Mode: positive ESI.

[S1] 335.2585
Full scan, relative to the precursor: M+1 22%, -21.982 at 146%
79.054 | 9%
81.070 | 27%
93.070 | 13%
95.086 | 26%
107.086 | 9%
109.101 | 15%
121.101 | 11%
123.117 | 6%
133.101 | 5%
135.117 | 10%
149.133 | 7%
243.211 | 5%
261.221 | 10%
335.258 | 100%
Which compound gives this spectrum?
A weak lead: MG 18:3, C21H36O4, [M+H-H2O]+. Eluted at 5.0 min. Collision energy 30.
Assigned peaks: 79.054: C6H7+; 81.070: C6H9+; 93.070: C7H9+; 95.086: C7H11+; 107.086: C8H11+; 109.101: C8H13+; 123.117: C9H15+; 133.101: C10H13+; 149.133: C11H17+; 243.211: C18H27+ (C3H8O3 lost); 261.221: C18H29O+ (C3H6O2 lost); 335.258: C21H35O3+ (precursor)

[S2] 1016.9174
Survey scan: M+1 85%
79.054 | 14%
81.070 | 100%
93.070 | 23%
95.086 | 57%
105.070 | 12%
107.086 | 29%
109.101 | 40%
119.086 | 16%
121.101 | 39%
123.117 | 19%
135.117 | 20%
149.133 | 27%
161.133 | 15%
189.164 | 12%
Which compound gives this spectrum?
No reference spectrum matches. Formula: undetermined. Small ions: 161.133 C12H17+, 149.133 C11H17+, 123.117 C9H15+, 119.086 C9H11+, 109.101 C8H13+, 107.086 C8H11+, 105.070 C8H9+, 95.086 C7H11+, 93.070 C7H9+, 81.070 C6H9+, 79.054 C6H7+. Eluted at 11.6 min. Collision energy 30.

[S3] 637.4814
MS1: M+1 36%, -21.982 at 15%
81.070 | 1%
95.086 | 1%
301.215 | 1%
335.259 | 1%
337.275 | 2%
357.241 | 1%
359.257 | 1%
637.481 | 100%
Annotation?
Composition C39H66NaO5+; not identified further. Likely class: Glycerolipids. Eluted at 5.4 min. Collision energy 30.
Assigned peaks: 81.070: C6H9+; 95.086: C7H11+; 335.259: C21H35O3+; 357.241: C21H34NaO3+; 359.257: C21H36NaO3+; 637.481: C39H66NaO5+ (precursor)

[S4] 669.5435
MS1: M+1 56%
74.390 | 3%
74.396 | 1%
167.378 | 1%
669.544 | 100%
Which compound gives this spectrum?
Composition C41H74NaO5+; not identified further. This ion alone may not settle the call. Eluted at 7.0 min. Collision energy 30.

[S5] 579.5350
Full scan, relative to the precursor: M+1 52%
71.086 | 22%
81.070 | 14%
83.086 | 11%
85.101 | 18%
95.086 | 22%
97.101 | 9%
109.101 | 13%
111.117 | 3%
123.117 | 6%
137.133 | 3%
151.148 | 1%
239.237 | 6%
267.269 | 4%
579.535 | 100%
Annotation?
Ion C37H71O4+, likely [M+H-H2O]+ of C37H72O5; structure open. Likely class: Glycerolipids. Eluted at 7.4 min. Collision energy 30.
Assigned peaks: 71.086: C5H11+; 81.070: C6H9+; 83.086: C6H11+; 85.101: C6H13+; 95.086: C7H11+; 97.101: C7H13+; 109.101: C8H13+; 111.117: C8H15+; 123.117: C9H15+; 137.133: C10H17+; 151.148: C11H19+; 239.237: C16H31O+; 267.269: C18H35O+; 579.535: C37H71O4+ (precursor)

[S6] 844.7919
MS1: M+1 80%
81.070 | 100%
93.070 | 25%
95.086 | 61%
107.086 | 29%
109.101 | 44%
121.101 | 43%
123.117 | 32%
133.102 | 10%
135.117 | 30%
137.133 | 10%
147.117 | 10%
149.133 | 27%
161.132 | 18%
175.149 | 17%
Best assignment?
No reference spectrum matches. Formula: undetermined. Small ions: 161.132 C12H17+, 149.133 C11H17+, 147.117 C11H15+, 137.133 C10H17+, 133.102 C10H13+, 123.117 C9H15+, 109.101 C8H13+, 107.086 C8H11+, 95.086 C7H11+, 93.070 C7H9+, 81.070 C6H9+. Eluted at 11.1 min. Collision energy 30.

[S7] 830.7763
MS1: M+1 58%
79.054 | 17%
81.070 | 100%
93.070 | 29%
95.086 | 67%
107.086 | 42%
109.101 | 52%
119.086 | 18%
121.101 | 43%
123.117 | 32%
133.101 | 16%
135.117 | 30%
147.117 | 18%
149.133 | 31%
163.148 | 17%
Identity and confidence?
Ion C57H100NO2+, likely [M+NH4]+ of C57H96O2; structure open. Eluted at 11.0 min. Collision energy 30.
Assigned peaks: 79.054: C6H7+; 81.070: C6H9+; 93.070: C7H9+; 95.086: C7H11+; 107.086: C8H11+; 109.101: C8H13+; 119.086: C9H11+; 123.117: C9H15+; 133.101: C10H13+; 147.117: C11H15+; 149.133: C11H17+; 163.148: C12H19+

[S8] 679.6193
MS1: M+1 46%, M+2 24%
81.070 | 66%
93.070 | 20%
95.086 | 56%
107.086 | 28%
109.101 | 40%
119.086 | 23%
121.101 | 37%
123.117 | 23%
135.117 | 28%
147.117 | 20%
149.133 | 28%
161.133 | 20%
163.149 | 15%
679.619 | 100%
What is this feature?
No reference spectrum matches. Formula candidates: C50H79+ (score 0.58, explains 96%). If right, neutral C50H78, [M+H]+. If C50H79+: assigned ions: 163.149 C12H19+, 161.133 C12H17+, 149.133 C11H17+, 147.117 C11H15+, 123.117 C9H15+, 119.086 C9H11+, 109.101 C8H13+, 107.086 C8H11+, 95.086 C7H11+, 93.070 C7H9+, 81.070 C6H9+. Eluted at 9.7 min. Collision energy 30.

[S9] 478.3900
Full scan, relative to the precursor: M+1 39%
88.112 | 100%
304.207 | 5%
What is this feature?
Composition C29H52NO4+; not identified further. Likely class: Steroids and steroid derivatives. This scan alone may not settle the call. Eluted at 8.0 min. Collision energy 30.
Assigned peaks: 88.112: C5H14N+

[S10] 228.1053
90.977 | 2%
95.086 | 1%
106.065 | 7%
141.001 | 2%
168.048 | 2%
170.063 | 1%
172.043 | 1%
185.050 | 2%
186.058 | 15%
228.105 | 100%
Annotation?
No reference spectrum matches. Formula candidates: C11H18NO2S+ (score 0.76, explains 81%). If right, neutral C11H17NO2S, [M+H]+. If C11H18NO2S+: assigned ions: 186.058 C8H12NO2S+, 172.043 C7H10NO2S+, 170.063 C8H12NOS+, 168.048 C8H10NOS+, 141.001 C6H5O2S+, 106.065 C7H8N+, 95.086 C7H11+. Mass differences fit C3H6 to 186.058. Eluted at 11.0 min. Collision energy 30.

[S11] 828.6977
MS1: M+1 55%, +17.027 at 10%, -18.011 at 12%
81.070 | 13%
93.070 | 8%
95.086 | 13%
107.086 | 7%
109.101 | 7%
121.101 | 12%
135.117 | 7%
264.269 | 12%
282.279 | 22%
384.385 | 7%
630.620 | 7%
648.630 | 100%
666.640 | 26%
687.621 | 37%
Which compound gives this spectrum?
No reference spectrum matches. Formula: undetermined. Small ions: 109.101 C8H13+, 107.086 C8H11+, 95.086 C7H11+, 93.070 C7H9+, 81.070 C6H9+. Eluted at 7.3 min. Collision energy 30.

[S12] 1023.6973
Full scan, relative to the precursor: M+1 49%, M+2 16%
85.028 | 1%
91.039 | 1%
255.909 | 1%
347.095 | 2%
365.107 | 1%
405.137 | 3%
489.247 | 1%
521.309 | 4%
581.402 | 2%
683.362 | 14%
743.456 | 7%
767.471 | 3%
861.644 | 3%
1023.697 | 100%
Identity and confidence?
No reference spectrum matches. Formula: undetermined. Mass differences fit C6H10O5 to 861.644. Small ions: 91.039 C3H7O3+, 85.028 C4H5O2+. Eluted at 6.9 min. Collision energy 30.

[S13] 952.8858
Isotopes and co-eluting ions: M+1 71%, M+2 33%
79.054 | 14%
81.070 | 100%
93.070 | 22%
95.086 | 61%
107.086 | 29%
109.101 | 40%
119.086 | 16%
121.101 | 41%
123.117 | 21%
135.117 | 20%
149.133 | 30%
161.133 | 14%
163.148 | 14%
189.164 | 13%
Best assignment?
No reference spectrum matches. Formula: undetermined. Small ions: 163.148 C12H19+, 161.133 C12H17+, 149.133 C11H17+, 123.117 C9H15+, 119.086 C9H11+, 109.101 C8H13+, 107.086 C8H11+, 95.086 C7H11+, 93.070 C7H9+, 81.070 C6H9+, 79.054 C6H7+. Eluted at 11.7 min. Collision energy 30.

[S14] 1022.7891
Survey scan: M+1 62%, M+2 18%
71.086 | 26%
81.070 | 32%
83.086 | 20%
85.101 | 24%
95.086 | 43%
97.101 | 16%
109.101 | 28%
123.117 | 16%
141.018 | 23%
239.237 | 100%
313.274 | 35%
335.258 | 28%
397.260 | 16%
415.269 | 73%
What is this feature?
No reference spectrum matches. Formula: undetermined. Small ions: 141.018 C6H5O4+, 123.117 C9H15+, 109.101 C8H13+, 97.101 C7H13+, 95.086 C7H11+, 85.101 C6H13+, 83.086 C6H11+, 81.070 C6H9+, 71.086 C5H11+. Eluted at 8.1 min. Collision energy 30.

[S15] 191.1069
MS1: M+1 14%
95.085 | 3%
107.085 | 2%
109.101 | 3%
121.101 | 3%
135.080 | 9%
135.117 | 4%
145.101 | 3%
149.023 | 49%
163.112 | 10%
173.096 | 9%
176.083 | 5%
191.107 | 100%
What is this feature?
Composition C12H15O2+; not identified further. This scan alone may not settle the call. Eluted at 8.7 min. Collision energy 30.

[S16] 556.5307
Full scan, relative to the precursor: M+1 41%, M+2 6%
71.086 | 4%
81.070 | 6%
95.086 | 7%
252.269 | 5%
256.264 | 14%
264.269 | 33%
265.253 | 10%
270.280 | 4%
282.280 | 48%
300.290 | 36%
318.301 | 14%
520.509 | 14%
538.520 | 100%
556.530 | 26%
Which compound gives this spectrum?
Likely the lipid Cer 34:0;O3 (C34H69NO4, [M+H]+). Eluted at 5.2 min. Collision energy 30.
Assigned peaks: 71.086: C5H11+; 81.070: C6H9+; 95.086: C7H11+; 252.269: C17H34N+; 256.264: C16H34NO+; 264.269: C18H34N+; 265.253: C18H33O+; 270.280: C17H36NO+; 282.280: C18H36NO+; 300.290: C18H38NO2+; 318.301: C18H40NO3+; 520.509: C34H66NO2+ (2 H2O lost); 538.520: C34H68NO3+ (H2O lost); 556.530: C34H70NO4+ (precursor)

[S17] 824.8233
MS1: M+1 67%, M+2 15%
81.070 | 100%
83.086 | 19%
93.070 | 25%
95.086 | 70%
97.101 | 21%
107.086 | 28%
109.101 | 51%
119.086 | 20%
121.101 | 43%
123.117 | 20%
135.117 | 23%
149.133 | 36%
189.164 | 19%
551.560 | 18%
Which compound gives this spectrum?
Ion C56H106NO2+, likely [M+NH4]+ of C56H102O2; structure open. Eluted at 11.9 min. Collision energy 30.
Possible structures for C56H102O2 [M+NH4]+ (probability): CCCCCCCCCCCCCCCCCCCCCCCCCCCCC(=O)OC1CCC2(C)C(=CCC3C2CCC2(C)C(C(C)CCCC(C)C)CCC32)C1 0.07; CCCCCCCCCCCCCCCCCCCCCCCCCCCC(=O)OC1CCC2(C)C(=CCC3C2CCC2(C)C(C(C)CCC(C)C(C)C)CCC32)C1 (in silico) 0.03; CCCCCCCCCCCCCCCCCCCCCCCCCCC(=O)OC1CCC2(C)C(=CCC3C2CCC2(C)C(C(C)CCC(CC)C(C)C)CCC32)C1 (in silico) 0.03; something else 0.87
Assigned peaks: 81.070: C6H9+; 83.086: C6H11+; 93.070: C7H9+; 95.086: C7H11+; 97.101: C7H13+; 107.086: C8H11+; 109.101: C8H13+; 119.086: C9H11+; 123.117: C9H15+; 149.133: C11H17+; 189.164: C14H21+

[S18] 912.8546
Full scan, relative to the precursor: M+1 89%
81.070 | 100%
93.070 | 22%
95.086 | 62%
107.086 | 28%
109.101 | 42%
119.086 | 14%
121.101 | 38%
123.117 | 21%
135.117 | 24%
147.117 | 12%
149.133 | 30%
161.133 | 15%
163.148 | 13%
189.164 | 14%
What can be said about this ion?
Tentative composition C63H110NO2+. Eluted at 11.6 min. Collision energy 30.
Possible structures for C63H106O2 [M+NH4]+ (probability): CCCCCCCCC=CCCCCCCCC(=O)OCC=C(C)CCC=C(C)CCC=C(C)CCC=C(C)CCC=C(C)CCC=C(C)CCC=C(C)CCC=C(C)CCC=C(C)C 0.37; something else 0.63
Assigned peaks: 81.070: C6H9+; 93.070: C7H9+; 95.086: C7H11+; 107.086: C8H11+; 109.101: C8H13+; 119.086: C9H11+; 123.117: C9H15+; 147.117: C11H15+; 149.133: C11H17+; 161.133: C12H17+; 163.148: C12H19+; 189.164: C14H21+

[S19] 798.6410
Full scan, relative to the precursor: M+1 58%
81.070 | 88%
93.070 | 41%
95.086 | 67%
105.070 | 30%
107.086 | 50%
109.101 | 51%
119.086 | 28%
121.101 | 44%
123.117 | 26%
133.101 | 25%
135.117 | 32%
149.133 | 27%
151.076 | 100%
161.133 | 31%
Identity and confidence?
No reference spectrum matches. Formula: undetermined. Small ions: 161.133 C12H17+, 151.076 C9H11O2+, 149.133 C11H17+, 133.101 C10H13+, 123.117 C9H15+, 119.086 C9H11+, 109.101 C8H13+, 107.086 C8H11+, 105.070 C8H9+, 95.086 C7H11+, 93.070 C7H9+, 81.070 C6H9+. Eluted at 7.1 min. Collision energy 30.

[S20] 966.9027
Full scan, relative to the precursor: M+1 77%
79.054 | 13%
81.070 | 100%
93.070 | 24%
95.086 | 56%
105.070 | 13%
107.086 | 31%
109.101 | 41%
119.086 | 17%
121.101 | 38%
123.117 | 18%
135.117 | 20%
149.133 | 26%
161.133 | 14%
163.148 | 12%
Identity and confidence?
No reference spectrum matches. Formula: undetermined. Small ions: 163.148 C12H19+, 161.133 C12H17+, 149.133 C11H17+, 123.117 C9H15+, 119.086 C9H11+, 109.101 C8H13+, 107.086 C8H11+, 105.070 C8H9+, 95.086 C7H11+, 93.070 C7H9+, 81.070 C6H9+, 79.054 C6H7+. Eluted at 11.8 min. Collision energy 30.

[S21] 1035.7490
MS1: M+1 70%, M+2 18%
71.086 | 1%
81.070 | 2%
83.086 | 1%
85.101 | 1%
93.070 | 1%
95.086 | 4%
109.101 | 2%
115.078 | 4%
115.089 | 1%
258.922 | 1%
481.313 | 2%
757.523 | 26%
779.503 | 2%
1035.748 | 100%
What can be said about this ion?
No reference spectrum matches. Formula: undetermined. Small ions: 109.101 C8H13+, 95.086 C7H11+, 85.101 C6H13+, 81.070 C6H9+, 71.086 C5H11+. Eluted at 8.0 min. Collision energy 30.

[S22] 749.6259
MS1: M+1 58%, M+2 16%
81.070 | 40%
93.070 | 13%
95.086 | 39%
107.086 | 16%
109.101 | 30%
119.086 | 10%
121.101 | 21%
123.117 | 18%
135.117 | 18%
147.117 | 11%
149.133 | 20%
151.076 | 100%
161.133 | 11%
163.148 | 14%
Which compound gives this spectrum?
Tentative composition C53H81O2+. Likely class: Prenol lipids. Eluted at 7.1 min. Collision energy 30.
Possible structures for C53H80O2 [M+H]+ (probability): Plastoquinone, CC(C)=CCCC(C)=CCCC(C)=CCCC(C)=CCCC(C)=CCCC(C)=CCCC(C)=CCCC(C)=CCCC(C)=CCC1=CC(=O)C(C)=C(C)C1=O 0.23; CC(C)=CCCC(C)=CCCC(C)=CCCC(C)=CCCC(C)=CCCC=C(C)CCC(C)=CCCC(C)=CCCC(C)=CCC1=CC(=O)C(C)=C(C)C1=O 0.04; something else 0.73
Assigned peaks: 81.070: C6H9+; 93.070: C7H9+; 95.086: C7H11+; 107.086: C8H11+; 109.101: C8H13+; 119.086: C9H11+; 123.117: C9H15+; 147.117: C11H15+; 149.133: C11H17+; 151.076: C9H11O2+; 161.133: C12H17+; 163.148: C12H19+

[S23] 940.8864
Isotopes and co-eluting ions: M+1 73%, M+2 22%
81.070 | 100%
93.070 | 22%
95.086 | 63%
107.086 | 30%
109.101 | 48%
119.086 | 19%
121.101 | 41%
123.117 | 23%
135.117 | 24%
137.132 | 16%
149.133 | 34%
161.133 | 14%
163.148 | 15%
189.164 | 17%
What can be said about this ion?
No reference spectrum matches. Formula: undetermined. Small ions: 163.148 C12H19+, 161.133 C12H17+, 149.133 C11H17+, 137.132 C10H17+, 123.117 C9H15+, 119.086 C9H11+, 109.101 C8H13+, 107.086 C8H11+, 95.086 C7H11+, 93.070 C7H9+, 81.070 C6H9+. Eluted at 11.9 min. Collision energy 30.

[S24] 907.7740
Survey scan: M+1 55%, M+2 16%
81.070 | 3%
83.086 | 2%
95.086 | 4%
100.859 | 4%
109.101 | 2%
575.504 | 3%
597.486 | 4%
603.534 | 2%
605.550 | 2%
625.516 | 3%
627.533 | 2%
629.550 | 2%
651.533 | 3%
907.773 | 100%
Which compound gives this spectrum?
Tentative composition C57H104NaO6+. Eluted at 10.8 min. Collision energy 30.
Assigned peaks: 81.070: C6H9+; 83.086: C6H11+; 95.086: C7H11+; 109.101: C8H13+; 575.504: C37H67O4+; 597.486: C37H66NaO4+; 627.533: C39H72NaO4+; 651.533: C41H72NaO4+; 907.773: C57H104NaO6+ (precursor)

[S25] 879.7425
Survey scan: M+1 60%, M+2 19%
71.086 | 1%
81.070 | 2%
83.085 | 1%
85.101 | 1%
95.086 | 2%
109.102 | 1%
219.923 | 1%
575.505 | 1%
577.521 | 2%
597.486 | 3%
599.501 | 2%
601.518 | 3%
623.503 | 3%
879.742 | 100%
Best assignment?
Ion C55H100NaO6+, likely [M+Na]+ of C55H100O6; structure open. Likely class: Glycerolipids. This scan alone may not settle the call. Eluted at 10.4 min. Collision energy 30.
Assigned peaks: 71.086: C5H11+; 81.070: C6H9+; 83.085: C6H11+; 85.101: C6H13+; 95.086: C7H11+; 109.102: C8H13+; 575.505: C37H67O4+; 577.521: C37H69O4+; 597.486: C37H66NaO4+; 599.501: C37H68NaO4+; 601.518: C37H70NaO4+; 623.503: C39H68NaO4+; 879.742: C55H100NaO6+ (precursor)

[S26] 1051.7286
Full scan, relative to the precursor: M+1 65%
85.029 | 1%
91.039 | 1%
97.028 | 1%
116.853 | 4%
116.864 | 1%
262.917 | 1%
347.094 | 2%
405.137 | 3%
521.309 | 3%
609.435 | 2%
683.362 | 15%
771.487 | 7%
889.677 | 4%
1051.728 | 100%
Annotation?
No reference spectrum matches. Formula: undetermined. Mass differences fit C6H10O5 to 889.677. Small ions: 97.028 C5H5O2+, 91.039 C3H7O3+, 85.029 C4H5O2+. Eluted at 7.5 min. Collision energy 30.

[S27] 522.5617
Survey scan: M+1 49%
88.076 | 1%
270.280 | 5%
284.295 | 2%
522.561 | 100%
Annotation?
Tentative composition C35H72NO+. Eluted at 7.7 min. Collision energy 30.
Possible structures for C35H71NO [M+H]+ (probability): N-octadecylheptadecanamide, CCCCCCCCCCCCCCCCCCNC(=O)CCCCCCCCCCCCCCCC 0.22; something else 0.78
Assigned peaks: 88.076: C4H10NO+; 270.280: C17H36NO+; 284.295: C18H38NO+; 522.561: C35H72NO+ (precursor)

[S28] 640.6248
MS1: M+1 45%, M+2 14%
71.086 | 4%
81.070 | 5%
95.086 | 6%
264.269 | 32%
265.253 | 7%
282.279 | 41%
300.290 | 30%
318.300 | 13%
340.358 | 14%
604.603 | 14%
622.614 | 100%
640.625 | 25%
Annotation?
Likely the lipid Cer 40:0;O3 (C40H81NO4, [M+H]+). Eluted at 7.2 min. Collision energy 30.
Assigned peaks: 71.086: C5H11+; 81.070: C6H9+; 95.086: C7H11+; 264.269: C18H34N+; 265.253: C18H33O+; 282.279: C18H36NO+; 300.290: C18H38NO2+; 318.300: C18H40NO3+; 340.358: C22H46NO+; 604.603: C40H78NO2+ (2 H2O lost); 622.614: C40H80NO3+ (H2O lost); 640.625: C40H82NO4+ (precursor)

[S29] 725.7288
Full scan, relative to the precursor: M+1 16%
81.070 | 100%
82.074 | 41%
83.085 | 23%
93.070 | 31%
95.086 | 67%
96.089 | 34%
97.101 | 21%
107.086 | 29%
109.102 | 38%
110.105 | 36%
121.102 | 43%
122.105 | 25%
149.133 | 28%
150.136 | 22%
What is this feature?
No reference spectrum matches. Formula candidates: C49H93N2O+ (score 0.29, explains 64%). Small ions: 149.133 C11H17+, 109.102 C8H13+, 107.086 C8H11+, 97.101 C7H13+, 95.086 C7H11+, 93.070 C7H9+, 83.085 C6H11+, 81.070 C6H9+. Eluted at 9.5 min. Collision energy 30.

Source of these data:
Organism: Arabidopsis thaliana
Mass spectrometer: Thermo Q Exactive HF hybrid Orbitrap
Method: lipidomics, CSH C18, positive mode
Material: plant tissue
Title: Arabidopsis Nit1 knockout metabolomics
